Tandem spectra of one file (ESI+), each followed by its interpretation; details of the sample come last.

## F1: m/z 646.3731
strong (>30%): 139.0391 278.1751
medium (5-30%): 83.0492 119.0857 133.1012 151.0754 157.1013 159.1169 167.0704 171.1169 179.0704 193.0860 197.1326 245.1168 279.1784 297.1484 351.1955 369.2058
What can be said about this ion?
Fragments with one fitting formula: 171.1169 C13H15+, 159.1169 C12H15+, 157.1013 C12H13+, 139.0391 C7H7O3+, 133.1012 C10H13+, 119.0857 C9H11+, 83.0492 C5H7O+. Tentative formulas, best first: C39H52NO7+ 0.45. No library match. tR 6.5 min.

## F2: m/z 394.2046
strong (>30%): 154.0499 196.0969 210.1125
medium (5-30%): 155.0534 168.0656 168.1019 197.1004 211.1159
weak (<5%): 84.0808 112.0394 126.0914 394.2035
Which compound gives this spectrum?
Tentative formulas, best first: C21H32NO4S+ 0.65. The first would be C21H31NO4S as [M+H]+. Assuming C21H32NO4S+: peaks explained: 210.1125 C11H16NO3+, 196.0969 C10H14NO3+, 168.1019 C9H14NO2+, 168.0656 C8H10NO3+, 154.0499 C7H8NO3+, 112.0394 C5H6NO2+. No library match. tR 6.5 min.

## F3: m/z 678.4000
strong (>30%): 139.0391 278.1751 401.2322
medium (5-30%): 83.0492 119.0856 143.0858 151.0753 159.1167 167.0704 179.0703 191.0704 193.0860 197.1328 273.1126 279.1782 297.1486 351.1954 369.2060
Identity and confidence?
Fragments with one fitting formula: 159.1167 C12H15+, 143.0858 C11H11+, 139.0391 C7H7O3+, 119.0856 C9H11+, 83.0492 C5H7O+. Tentative formulas, best first: C40H56NO8+ 0.48. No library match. tR 6.5 min.

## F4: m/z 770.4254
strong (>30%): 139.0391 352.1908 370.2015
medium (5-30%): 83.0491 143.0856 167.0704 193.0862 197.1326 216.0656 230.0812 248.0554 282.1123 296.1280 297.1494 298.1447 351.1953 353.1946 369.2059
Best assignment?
Fragments with one fitting formula: 143.0856 C11H11+, 139.0391 C7H7O3+, 83.0491 C5H7O+. No confident formula. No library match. tR 6.5 min.

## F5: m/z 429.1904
strong (>30%): 97.0648 [C6H9O+] 214.1073 257.0808 [C15H13O4+] 269.1899 [C19H25O+] 270.0886 [C16H14O4+•] 327.1225 [C19H19O5+] 365.1743 [C23H25O4+] 383.1850 [C23H27O5+] 412.2847 429.1912 [precursor]
medium (5-30%): 170.1176 295.0962 [C18H15O4+] 310.1198 [C19H18O4+•] 312.1351 [C19H20O4+•] 341.1382 [C20H21O5+] 353.2474 366.1778 411.2880
Identity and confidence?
Tentative composition C24H29O7+. tR 6.6 min.

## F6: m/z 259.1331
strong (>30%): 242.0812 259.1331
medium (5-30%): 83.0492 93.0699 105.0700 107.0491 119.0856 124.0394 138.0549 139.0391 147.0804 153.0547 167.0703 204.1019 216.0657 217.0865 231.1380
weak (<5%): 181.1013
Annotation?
Tentative composition C16H19O3+. tR 6.6 min.

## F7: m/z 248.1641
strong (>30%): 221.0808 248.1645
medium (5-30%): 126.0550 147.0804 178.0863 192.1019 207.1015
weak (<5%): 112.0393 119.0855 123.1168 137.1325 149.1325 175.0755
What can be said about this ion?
Tentative composition C15H22NO2+. A better scan would help confirm this. tR 6.6 min.

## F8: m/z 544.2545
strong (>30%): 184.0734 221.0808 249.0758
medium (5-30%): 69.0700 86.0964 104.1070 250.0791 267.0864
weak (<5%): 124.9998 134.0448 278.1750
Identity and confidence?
Fragments with one fitting formula: 104.1070 C5H14NO+, 86.0964 C5H12N+, 69.0700 C5H9+. No confident formula. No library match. tR 6.7 min.

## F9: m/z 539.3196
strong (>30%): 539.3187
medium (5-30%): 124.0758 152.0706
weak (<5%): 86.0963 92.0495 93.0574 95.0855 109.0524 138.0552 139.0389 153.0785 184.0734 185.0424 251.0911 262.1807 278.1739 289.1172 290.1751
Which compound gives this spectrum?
Fragments with one fitting formula: 152.0706 C8H10NO2+, 124.0758 C7H10NO+, 92.0495 C6H6N+. No confident formula. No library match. tR 6.7 min.

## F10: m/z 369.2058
strong (>30%): 139.0390 [C7H7O3+] 216.0655 248.0554 352.1906
medium (5-30%): 83.0491 [C5H7O+] 107.0491 [C7H7O+] 136.0758 143.0855 [C11H11+] 167.0704 [C9H11O3+] 193.0859 [C11H13O3+] 197.1326 [C15H17+] 204.0654 230.0810 282.1125 296.1280 297.1483 [C19H21O3+] 351.1952 [C23H27O3+] 369.2059 [precursor]
Identity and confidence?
Likely formula C23H28O4 ([M+H]+, ion C23H29O4+). tR 6.7 min.

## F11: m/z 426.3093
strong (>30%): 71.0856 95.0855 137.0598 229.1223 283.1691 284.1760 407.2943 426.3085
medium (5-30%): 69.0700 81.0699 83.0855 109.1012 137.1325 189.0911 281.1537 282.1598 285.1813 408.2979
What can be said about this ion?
Tentative composition C28H41O3+. The selected precursor is its M+1 isotope peak. tR 6.8 min.

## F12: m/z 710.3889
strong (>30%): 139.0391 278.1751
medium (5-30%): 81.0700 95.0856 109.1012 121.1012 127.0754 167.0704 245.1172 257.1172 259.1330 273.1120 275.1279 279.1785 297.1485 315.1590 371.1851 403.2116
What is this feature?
Fragments with one fitting formula: 139.0391 C7H7O3+, 127.0754 C7H11O2+, 121.1012 C9H13+, 109.1012 C8H13+, 95.0856 C7H11+, 81.0700 C6H9+. Tentative formulas, best first: C40H56NO10+ 0.24. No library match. tR 6.9 min.

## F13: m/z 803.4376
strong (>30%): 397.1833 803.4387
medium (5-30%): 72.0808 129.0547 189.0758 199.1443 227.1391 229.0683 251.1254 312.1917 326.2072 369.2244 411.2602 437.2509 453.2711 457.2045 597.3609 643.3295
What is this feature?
Fragments with one fitting formula: 129.0547 C6H9O3+, 72.0808 C4H10N+. No confident formula. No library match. tR 6.9 min.

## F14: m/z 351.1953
strong (>30%): 139.0390 [C7H7O3+] 197.1326 [C15H17+] 351.1953 [precursor]
medium (5-30%): 83.0491 [C5H7O+] 119.0855 [C9H11+] 151.0754 [C9H11O2+] 157.1012 [C12H13+] 159.1169 [C12H15+] 167.0705 [C9H11O3+] 171.1169 [C13H15+] 172.1246 [C13H16+•] 179.0703 [C10H11O3+] 185.1325 [C14H17+] 193.0860 [C11H13O3+] 198.1400 [C15H18+•] 216.0655 230.0812 296.1280
What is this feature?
Tentative composition C23H27O3+. tR 6.9 min.

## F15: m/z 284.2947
strong (>30%): 284.2948 [precursor]
medium (5-30%): 57.0702 [C4H9+] 69.0700 [C5H9+] 71.0856 [C5H11+] 81.0699 [C6H9+] 83.0492 [C5H7O+] 83.0856 [C6H11+] 95.0856 [C7H11+] 97.1012 [C7H13+] 107.0856 [C8H11+] 109.1012 [C8H13+] 119.0856 131.0856 139.0390 191.0704 204.0600 266.2842 [C18H36N+]
weak (<5%): 67.0544 [C5H7+]
Annotation?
Composition C18H38NO+; not identified further. tR 6.9 min.

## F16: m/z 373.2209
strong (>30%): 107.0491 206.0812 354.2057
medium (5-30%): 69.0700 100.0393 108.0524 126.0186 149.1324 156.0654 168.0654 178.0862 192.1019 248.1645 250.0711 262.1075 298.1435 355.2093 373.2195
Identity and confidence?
Fragments with one fitting formula: 168.0654 C8H10NO3+, 156.0654 C7H10NO3+, 149.1324 C11H17+, 126.0186 C5H4NO3+, 107.0491 C7H7O+, 100.0393 C4H6NO2+, 69.0700 C5H9+. No confident formula. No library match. tR 7.0 min.

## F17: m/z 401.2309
strong (>30%): 139.0390 [C7H7O3+] 145.1012 [C11H13+] 201.1638 [C15H21+] 222.0886 [C12H14O4+•] 273.1485 [C17H21O3+] 284.1407 285.1479 316.1667 317.1741 [C19H25O4+]
medium (5-30%): 83.0491 [C5H7O+] 105.0699 [C8H9+] 107.0855 [C8H11+] 131.0856 [C10H11+] 167.0703 [C9H11O3+] 179.0704 [C10H11O3+] 191.0704 [C11H11O3+] 196.0971 245.1170 [C15H17O3+]
What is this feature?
Tentative composition C22H34NaO5+. A better scan would help confirm this. tR 7.0 min.

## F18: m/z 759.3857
strong (>30%): 391.1878 [C23H28NaO4+]
medium (5-30%): 184.0734 392.1912
weak (<5%): 265.0836
Best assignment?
Likely formula C23H28O4 ([2M+Na]+, ion C46H56NaO8+). This ion alone may not settle the call. tR 7.1 min.

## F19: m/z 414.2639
strong (>30%): 139.0390 [C7H7O3+] 161.1324 [C12H17+] 271.2057 [C19H27O+]
medium (5-30%): 83.0491 [C5H7O+] 111.0805 [C7H11O+] 119.0855 [C9H11+] 149.1325 [C11H17+] 159.1169 [C12H15+] 167.0704 [C9H11O3+] 193.0860 [C11H13O3+] 197.1326 [C15H17+] 214.1075 [C10H16NO4+] 233.1170 [C14H17O3+] 272.2090 285.1484 [C18H21O3+] 297.1485 [C19H21O3+] 351.1952 [C23H27O3+] 373.1205
Annotation?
Tentative composition C25H36NO4+. tR 7.2 min.

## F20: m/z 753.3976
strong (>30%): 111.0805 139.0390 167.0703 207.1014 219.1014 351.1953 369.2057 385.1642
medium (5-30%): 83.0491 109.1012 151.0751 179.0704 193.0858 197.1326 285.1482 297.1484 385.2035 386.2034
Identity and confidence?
Fragments with one fitting formula: 139.0390 C7H7O3+, 111.0805 C7H11O+, 109.1012 C8H13+, 83.0491 C5H7O+. No confident formula. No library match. tR 7.2 min.

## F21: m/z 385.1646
strong (>30%): 167.0703 [C9H11O3+] 207.1016 [C12H15O3+] 219.1015 [C13H15O3+] 385.1640 [precursor]
medium (5-30%): 83.0491 [C5H7O+] 109.1012 [C8H13+] 139.0390 [C7H7O3+] 179.0703 [C10H11O3+] 189.0910 [C12H13O2+] 208.1049 220.1050
weak (<5%): 123.0804 [C8H11O+] 168.0738 191.1067 [C12H15O2+]
Best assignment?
Tentative composition C22H25O6+. tR 7.2 min.

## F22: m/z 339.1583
strong (>30%): 139.0391 [C7H7O3+] 143.0856 [C11H11+] 159.0805 [C11H11O+] 160.0883 [C11H12O+•] 167.0703 [C9H11O3+] 185.0962 [C13H13O+] 259.0966 [C15H15O4+] 297.1485 [C19H21O3+] 339.1589 [precursor]
medium (5-30%): 83.0492 [C5H7O+] 95.0492 [C6H7O+] 125.0233 [C6H5O3+] 151.0754 [C9H11O2+] 157.1012 [C12H13+] 179.0705 [C10H11O3+] 191.0704 [C11H11O3+] 281.1172 [C18H17O3+] 298.1518
Annotation?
Tentative composition C21H23O4+. tR 7.2 min.

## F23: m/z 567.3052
strong (>30%): 198.1127 [C10H16NO3+] 201.1639 [C15H21+] 424.2482 [C26H34NO4+]
medium (5-30%): 102.0551 [C4H8NO2+] 145.1013 [C11H13+] 152.0343 [C7H6NO3+] 170.0449 [C7H8NO4+] 173.1325 [C13H17+] 188.0555 [C7H10NO5+] 199.1483 [C15H19+] 202.1672 227.1431 [C16H19O+] 342.2063 [C21H28NO3+] 398.2691 [C25H36NO3+] 567.3027 [precursor]
weak (<5%): 153.0909 [C9H13O2+] 396.2529 [C25H34NO3+] 425.2523
Identity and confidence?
Tentative composition C32H43N2O7+. tR 7.4 min.

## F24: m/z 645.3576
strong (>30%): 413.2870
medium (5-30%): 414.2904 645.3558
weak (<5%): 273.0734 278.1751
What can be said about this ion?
No confident formula. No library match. tR 7.5 min.

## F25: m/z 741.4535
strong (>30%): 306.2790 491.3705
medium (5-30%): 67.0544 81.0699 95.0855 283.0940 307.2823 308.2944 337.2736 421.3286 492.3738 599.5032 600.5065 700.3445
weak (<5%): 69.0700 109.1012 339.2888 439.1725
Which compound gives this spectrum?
Fragments with one fitting formula: 95.0855 C7H11+, 81.0699 C6H9+, 67.0544 C5H7+. No confident formula. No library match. tR 7.5 min.

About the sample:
Study organism: Alternaria
Acquired on: Q Exactive
Sample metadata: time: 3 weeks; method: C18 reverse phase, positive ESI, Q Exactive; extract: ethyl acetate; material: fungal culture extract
Data set: Chemical and Genetic Fungal Diversity
Keywords: LCMS, ALTERNARIA
Accession: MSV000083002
